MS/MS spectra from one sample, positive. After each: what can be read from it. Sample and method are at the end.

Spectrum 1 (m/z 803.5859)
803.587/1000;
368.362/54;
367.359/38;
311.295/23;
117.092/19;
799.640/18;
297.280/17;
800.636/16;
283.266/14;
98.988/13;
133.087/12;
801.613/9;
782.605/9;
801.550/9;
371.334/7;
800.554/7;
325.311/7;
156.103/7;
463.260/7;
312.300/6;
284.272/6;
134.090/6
Best ion formula, uncertain: C42H84NaO12+. This ion alone may not settle the call. It comes off at 8.1 min.

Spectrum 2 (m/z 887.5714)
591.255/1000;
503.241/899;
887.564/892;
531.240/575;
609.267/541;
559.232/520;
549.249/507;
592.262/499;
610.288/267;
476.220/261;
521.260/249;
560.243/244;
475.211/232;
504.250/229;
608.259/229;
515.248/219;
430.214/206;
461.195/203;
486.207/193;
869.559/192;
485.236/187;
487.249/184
Best ion formula, uncertain: C55H75N4O6+. It comes off at 8.1 min.
Ranked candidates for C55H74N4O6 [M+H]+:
  Bacteriochlorophyll B, CC=C1c2cc3[nH]c4c(c3C)C(=O)C(C(=O)OC)c4c3nc(cc4[nH]c(cc(n2)C1C)c(C(C)=O)c4C)C(C)C3CCC(=O)OCC=C(C)CCCC(C)CCCC(C)CCCC(C)C, p=20%
  other, p=80%
Assigned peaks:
  887.564 = precursor
  869.559 = C55H73N4O5+ loss of H2O
  610.288 = C36H40N3O6+
  560.243 = C36H34NO5+
  559.232 = C34H31N4O4+
  549.249 = C33H33N4O4+
  531.240 = C33H31N4O3+
  521.260 = C34H35NO4+•
  515.248 = C33H31N4O2+
  504.250 = C29H34N3O5+
  503.241 = C31H35O6+
  486.207 = C33H28NO3+
  461.195 = C28H29O6+

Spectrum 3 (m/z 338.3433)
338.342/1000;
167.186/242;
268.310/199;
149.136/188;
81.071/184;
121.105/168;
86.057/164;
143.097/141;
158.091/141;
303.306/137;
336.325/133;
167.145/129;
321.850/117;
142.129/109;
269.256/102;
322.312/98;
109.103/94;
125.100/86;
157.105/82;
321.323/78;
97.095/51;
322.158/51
Best ion formula, uncertain: C22H44NO+. A better scan would help confirm this. Much of the strong signal is not assigned to this ion. It comes off at 8.2 min.

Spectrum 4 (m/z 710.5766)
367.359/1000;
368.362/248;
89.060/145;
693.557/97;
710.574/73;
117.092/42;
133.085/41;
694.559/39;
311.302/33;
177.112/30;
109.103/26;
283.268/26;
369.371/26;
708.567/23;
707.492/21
[M+NH4]+ of C38H76O10; a weak lead is CCCCCCCCCCCCCCCCCCCCCC(=O)OCCOCCOCCOCCOCCOCCOCCOCCO or something close to it. Class: Fatty Acyls. It comes off at 8.2 min.
Ranked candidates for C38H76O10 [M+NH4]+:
  CCCCCCCCCCCCCCCCCCCCCC(=O)OCCOCCOCCOCCOCCOCCOCCOCCO, p=67%
  other, p=33%
Assigned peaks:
  693.557 = C38H77O10+ loss of NH3
  367.359 = C24H47O2+
  117.092 = C6H13O2+

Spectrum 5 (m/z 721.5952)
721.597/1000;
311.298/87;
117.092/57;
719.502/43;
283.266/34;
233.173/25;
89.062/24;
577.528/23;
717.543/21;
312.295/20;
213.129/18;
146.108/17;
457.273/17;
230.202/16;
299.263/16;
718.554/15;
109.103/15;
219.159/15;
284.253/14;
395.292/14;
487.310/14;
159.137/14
The ion is C42H82NaO7+. This ion alone may not settle the call. It comes off at 8.2 min.

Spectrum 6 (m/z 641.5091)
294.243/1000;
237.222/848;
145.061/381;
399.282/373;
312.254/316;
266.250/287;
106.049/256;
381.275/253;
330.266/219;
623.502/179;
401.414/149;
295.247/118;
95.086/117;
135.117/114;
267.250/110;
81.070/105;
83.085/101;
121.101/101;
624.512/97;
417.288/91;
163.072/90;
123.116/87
Likely formula C36H68N2O7 ([M+H]+, ion C36H69N2O7+). Class: Carboxylic acids and derivatives. It comes off at 8.3 min.
Ranked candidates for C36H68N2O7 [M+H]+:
  Topostin D (D640), CCCCCCCCCCCCCC(CC(=O)NCC(=O)NC(CO)C(=O)O)OC(=O)CCCCCCCCCCCC(C)C, p=21%
  CC(C)CCCCCCCCCCCC(=O)OC(CCCCCCCCCCC(C)C)CC(=O)NCC(=O)NC(CO)C(=O)O, p=20%
  NAGlySer 15:0/16:0, CCCCCCCCCCCCCCC(=O)OC(CCCCCCCC)CCCCCCC(=O)NCC(=O)NC(CO)C(=O)O, p=13%
  other, p=46%
Assigned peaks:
  623.502 = C36H67N2O6+ loss of H2O
  401.414 = C29H53+
  381.275 = C21H37N2O4+
  330.266 = C18H36NO4+
  312.254 = C18H34NO3+
  294.243 = C18H32NO2+
  266.250 = C17H32NO+
  237.222 = C16H29O+
  163.072 = C5H11N2O4+
  145.061 = C5H9N2O3+
  135.117 = C10H15+
  123.116 = C9H15+
  121.101 = C9H13+
  106.049 = C3H8NO3+
  95.086 = C7H11+
  83.085 = C6H11+
  81.070 = C6H9+

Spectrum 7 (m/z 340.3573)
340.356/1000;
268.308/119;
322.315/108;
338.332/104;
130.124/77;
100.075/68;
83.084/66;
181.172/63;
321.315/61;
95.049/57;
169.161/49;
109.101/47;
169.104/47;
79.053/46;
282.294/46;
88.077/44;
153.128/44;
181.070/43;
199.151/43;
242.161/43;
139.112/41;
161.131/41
Best ion formula, uncertain: C22H46NO+. A better scan would help confirm this. It comes off at 8.3 min.

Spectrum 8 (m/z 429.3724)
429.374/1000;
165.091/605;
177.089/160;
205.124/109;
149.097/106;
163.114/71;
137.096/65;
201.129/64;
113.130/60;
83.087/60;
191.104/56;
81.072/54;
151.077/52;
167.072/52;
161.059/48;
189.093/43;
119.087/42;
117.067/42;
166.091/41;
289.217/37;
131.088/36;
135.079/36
The ion is C29H49O2+. A better scan would help confirm this. It comes off at 8.3 min.
Assigned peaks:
  429.374 = precursor
  289.217 = C19H29O2+
  201.129 = C14H17O+
  165.091 = C10H13O2+
  161.059 = C10H9O2+
  149.097 = C10H13O+
  137.096 = C9H13O+

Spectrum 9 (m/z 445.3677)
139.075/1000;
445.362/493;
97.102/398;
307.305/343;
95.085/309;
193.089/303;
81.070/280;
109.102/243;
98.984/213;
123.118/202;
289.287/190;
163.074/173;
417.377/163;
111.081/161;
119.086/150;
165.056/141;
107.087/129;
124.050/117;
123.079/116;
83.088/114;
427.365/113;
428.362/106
The ion is C29H49O3+. A better scan would help confirm this. It comes off at 8.4 min.
Assigned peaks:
  165.056 = C9H9O3+
  139.075 = C8H11O2+
  119.086 = C9H11+
  111.081 = C7H11O+
  109.102 = C8H13+
  97.102 = C7H13+
  95.085 = C7H11+
  81.070 = C6H9+

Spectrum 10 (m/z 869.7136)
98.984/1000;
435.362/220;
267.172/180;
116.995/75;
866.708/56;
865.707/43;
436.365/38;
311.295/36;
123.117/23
Best ion formula, uncertain: C48H103O8P2+. This ion alone may not settle the call. It comes off at 8.4 min.
Assigned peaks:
  267.172 = C12H28O4P+
  98.984 = H4O4P+

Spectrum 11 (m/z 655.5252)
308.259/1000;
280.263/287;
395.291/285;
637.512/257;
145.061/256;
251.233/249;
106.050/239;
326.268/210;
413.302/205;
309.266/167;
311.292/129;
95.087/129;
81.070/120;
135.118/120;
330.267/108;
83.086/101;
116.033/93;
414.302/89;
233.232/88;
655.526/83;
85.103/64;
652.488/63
Likely formula C37H70N2O7 ([M+H]+, ion C37H71N2O7+). It comes off at 8.4 min.
Ranked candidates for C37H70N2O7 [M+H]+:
  CC(C)CCCCCCCCCCCC(=O)OC(CCCCCCCCCCCC(C)C)CC(=O)NCC(=O)NC(CO)C(=O)O, p=30%
  NAGlySer 15:0/17:0, CCCCCCCCCCCCCCC(=O)OC(CCCCCCCC)CCCCCCCC(=O)NCC(=O)NC(CO)C(=O)O, p=13%
  other, p=57%
Assigned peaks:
  655.526 = precursor
  637.512 = C37H69N2O6+ loss of H2O
  413.302 = C22H41N2O5+
  395.291 = C22H39N2O4+
  330.267 = C21H34N2O+•
  326.268 = C19H36NO3+
  308.259 = C19H34NO2+
  280.263 = C18H34NO+
  145.061 = C5H9N2O3+
  135.118 = C10H15+
  106.050 = C3H8NO3+
  95.087 = C7H11+
  83.086 = C6H11+
  81.070 = C6H9+

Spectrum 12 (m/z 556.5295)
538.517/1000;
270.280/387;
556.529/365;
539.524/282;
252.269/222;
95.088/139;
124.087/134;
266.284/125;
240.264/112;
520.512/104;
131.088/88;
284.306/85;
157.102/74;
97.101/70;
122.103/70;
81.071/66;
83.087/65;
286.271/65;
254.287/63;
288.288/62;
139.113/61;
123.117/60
A weak lead: Cer 34:0;O3, C34H69NO4, [M+H]+. A better scan would help confirm this. It comes off at 8.5 min.
Assigned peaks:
  556.529 = precursor
  538.517 = C34H68NO3+ loss of H2O
  520.512 = C34H66NO2+ loss of 2 H2O
  270.280 = C17H36NO+
  266.284 = C18H36N+
  252.269 = C17H34N+
  157.102 = C12H13+
  123.117 = C9H15+
  97.101 = C7H13+

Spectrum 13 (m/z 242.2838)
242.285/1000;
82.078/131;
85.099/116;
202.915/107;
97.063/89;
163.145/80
The ion is C16H36N+. It comes off at 8.5 min.

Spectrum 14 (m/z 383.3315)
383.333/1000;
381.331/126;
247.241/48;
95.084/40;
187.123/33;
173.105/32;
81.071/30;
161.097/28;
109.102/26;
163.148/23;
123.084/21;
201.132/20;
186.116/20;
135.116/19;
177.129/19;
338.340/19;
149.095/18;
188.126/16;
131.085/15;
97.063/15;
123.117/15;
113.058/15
Best ion formula, uncertain: C27H43O+. It comes off at 8.6 min.

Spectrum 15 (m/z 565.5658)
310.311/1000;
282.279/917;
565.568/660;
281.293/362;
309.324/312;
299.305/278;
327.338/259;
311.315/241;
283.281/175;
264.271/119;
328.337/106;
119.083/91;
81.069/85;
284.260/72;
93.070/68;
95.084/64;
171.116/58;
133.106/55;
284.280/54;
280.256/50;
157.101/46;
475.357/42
[M+H]+ of C36H72N2O2; probably N-[2-(hexadecanoylamino)ethyl]octadecanamide, CCCCCCCCCCCCCCCCCC(=O)NCCNC(=O)CCCCCCCCCCCCCCC or a near isomer. It comes off at 8.6 min.
Ranked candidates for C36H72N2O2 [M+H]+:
  N-[2-(hexadecanoylamino)ethyl]octadecanamide, CCCCCCCCCCCCCCCCCC(=O)NCCNC(=O)CCCCCCCCCCCCCCC, p=71%
  other, p=29%
Assigned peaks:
  565.568 = precursor
  327.338 = C20H43N2O+
  310.311 = C20H40NO+
  299.305 = C18H39N2O+
  284.260 = C17H34NO2+
  282.279 = C18H36NO+
  171.116 = C13H15+
  157.101 = C12H13+
  119.083 = C4H11N2O2+
  93.070 = C7H9+

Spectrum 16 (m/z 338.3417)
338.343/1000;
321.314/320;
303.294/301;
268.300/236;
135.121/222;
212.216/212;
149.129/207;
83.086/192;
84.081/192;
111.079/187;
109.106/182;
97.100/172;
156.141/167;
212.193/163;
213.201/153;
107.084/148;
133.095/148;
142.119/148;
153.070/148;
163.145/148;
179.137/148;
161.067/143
The ion is C22H44NO+. Much of the strong signal is not assigned to this ion. It comes off at 8.7 min.

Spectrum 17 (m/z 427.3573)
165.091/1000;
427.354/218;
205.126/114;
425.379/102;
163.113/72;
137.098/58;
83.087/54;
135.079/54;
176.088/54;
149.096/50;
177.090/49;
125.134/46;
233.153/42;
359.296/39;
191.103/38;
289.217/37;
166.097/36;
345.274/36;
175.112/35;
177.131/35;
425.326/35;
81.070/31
Likely formula C29H46O2 ([M+H]+, ion C29H47O2+). A better scan would help confirm this. It comes off at 8.8 min.
Ranked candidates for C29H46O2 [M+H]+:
  CC(C)=CCCC(C)=CCCC(C)CCCC1(C)CCc2c(C)c(O)c(C)c(C)c2O1, p=25%
  Cc1c(C)c2c(c(C)c1O)CCC(C)(CCCC(C)CC=CC(C)C=CCC(C)C)O2, p=12%
  CC(C)=CCCC(C)CCCC(C)=CCCC1(C)CCc2c(C)c(O)c(C)c(C)c2O1 (in silico), p=3%
  other, p=60%
Assigned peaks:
  427.354 = precursor
  233.153 = C15H21O2+
  177.090 = C11H13O2+
  165.091 = C10H13O2+
  163.113 = C11H15O+
  149.096 = C10H13O+

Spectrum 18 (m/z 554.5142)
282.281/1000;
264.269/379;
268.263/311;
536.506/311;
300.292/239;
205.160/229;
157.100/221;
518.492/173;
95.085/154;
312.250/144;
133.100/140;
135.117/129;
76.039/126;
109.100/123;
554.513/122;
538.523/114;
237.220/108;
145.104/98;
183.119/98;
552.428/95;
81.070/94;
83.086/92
Likely formula C34H69NO5 ([M+H-H2O]+, ion C34H68NO4+). It comes off at 8.8 min.
Assigned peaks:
  554.513 = precursor
  536.506 = C34H66NO3+ loss of H2O
  518.492 = C34H64NO2+ loss of 2 H2O
  282.281 = C18H36NO+
  268.263 = C17H34NO+
  264.269 = C18H34N+
  237.220 = C16H29O+
  205.160 = C14H21O+
  157.100 = C12H13+
  135.117 = C10H15+
  109.100 = C8H13+
  95.085 = C7H11+
  83.086 = C6H11+
  81.070 = C6H9+
  76.039 = C2H6NO2+

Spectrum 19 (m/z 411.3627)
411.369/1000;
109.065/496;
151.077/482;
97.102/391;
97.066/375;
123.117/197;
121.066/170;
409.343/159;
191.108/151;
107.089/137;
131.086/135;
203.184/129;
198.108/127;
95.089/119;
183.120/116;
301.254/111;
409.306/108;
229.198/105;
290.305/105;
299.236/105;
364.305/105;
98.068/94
Low-mass fragments fit 131.086 C10H11+, 123.117 C9H15+, 97.102 C7H13+, 97.066 C6H9O+. It comes off at 8.9 min.

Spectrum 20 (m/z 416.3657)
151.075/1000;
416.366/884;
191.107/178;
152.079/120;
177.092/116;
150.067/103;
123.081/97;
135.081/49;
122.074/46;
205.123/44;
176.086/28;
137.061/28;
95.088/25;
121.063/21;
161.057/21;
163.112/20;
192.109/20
Low-mass fragments fit 123.081 C8H11O+. Formula candidates: C24H51NO2P+ (score 0.09, explains 67%). It comes off at 8.9 min.

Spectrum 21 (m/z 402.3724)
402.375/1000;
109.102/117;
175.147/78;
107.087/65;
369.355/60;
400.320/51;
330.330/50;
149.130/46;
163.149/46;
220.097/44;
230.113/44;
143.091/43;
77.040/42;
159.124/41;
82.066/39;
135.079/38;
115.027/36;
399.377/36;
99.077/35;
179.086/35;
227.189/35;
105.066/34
Best ion formula, uncertain: C27H48NO+. It comes off at 8.9 min.

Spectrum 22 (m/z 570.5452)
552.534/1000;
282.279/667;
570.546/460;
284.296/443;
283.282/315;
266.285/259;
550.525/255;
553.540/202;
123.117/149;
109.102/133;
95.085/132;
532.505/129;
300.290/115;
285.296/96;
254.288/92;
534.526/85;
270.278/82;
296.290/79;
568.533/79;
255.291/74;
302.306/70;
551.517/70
Probably Cer 35:0;O3, C35H71NO4, as [M+H]+. It comes off at 8.9 min.
Assigned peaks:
  570.546 = precursor
  552.534 = C35H70NO3+ loss of H2O
  534.526 = C35H68NO2+ loss of 2 H2O
  302.306 = C18H40NO2+
  300.290 = C18H38NO2+
  284.296 = C18H38NO+
  282.279 = C18H36NO+
  270.278 = C17H36NO+
  266.285 = C18H36N+
  123.117 = C9H15+
  109.102 = C8H13+
  95.085 = C7H11+

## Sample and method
Species: Homo sapiens
MS platform: maXis
Material: feces (swab extract)
Method: RP C18 LC-MS/MS positive, maXis qTOF
Extract: 90% ethanol
Data set: AMG 500 antibiotics 09222016
Repository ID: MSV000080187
